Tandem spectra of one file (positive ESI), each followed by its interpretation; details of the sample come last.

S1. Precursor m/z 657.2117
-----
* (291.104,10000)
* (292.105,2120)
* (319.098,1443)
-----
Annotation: Candidate ion formulas, none certain: C35H33N2O11+ 0.19. Retention time: 4.5 min.

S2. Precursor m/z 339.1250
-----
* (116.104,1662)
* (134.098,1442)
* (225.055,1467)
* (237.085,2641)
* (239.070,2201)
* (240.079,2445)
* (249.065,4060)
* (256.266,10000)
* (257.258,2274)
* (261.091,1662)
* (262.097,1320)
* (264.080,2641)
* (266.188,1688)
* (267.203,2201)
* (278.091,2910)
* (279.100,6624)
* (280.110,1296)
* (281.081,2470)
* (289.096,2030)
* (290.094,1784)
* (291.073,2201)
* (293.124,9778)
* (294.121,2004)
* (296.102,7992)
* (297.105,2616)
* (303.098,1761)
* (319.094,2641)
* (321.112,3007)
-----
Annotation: Best ion formula, uncertain: C20H19O5+. Retention time: 6.0 min.

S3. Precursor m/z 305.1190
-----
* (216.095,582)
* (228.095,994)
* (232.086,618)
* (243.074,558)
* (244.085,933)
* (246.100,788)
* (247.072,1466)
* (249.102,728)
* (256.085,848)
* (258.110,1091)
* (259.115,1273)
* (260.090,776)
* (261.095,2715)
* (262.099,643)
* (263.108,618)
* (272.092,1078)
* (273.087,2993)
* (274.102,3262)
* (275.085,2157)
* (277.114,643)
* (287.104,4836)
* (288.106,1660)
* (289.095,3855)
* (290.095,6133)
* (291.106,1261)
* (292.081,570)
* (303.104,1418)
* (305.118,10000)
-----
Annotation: Best ion formula, uncertain: C20H17O3+. Retention time: 4.3 min.

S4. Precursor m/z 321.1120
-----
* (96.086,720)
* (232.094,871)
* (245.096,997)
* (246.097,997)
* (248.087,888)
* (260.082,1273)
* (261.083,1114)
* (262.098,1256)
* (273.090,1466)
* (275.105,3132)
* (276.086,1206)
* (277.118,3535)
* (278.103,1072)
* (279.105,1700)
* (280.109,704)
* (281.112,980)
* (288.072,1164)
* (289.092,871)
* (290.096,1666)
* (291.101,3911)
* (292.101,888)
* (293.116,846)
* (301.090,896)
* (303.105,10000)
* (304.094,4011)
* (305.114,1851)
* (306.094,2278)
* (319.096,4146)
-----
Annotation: Best ion formula, uncertain: C20H17O4+. Retention time: 4.9 min.

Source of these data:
Source: Streptomyces sp. QL37
Instrument: microTOF LC
Preparation in this study: Culture extracts diluted 1:10 and analysed by microTOF LC-MS; media controls diluted 1:10 or 1:100.
Genotype: overexpression of SARP under ermE promoter
Medium: minimal medium (MM)
Title: Streptomyces species QL37 standards
Tags: standards, pure compounds
Accession: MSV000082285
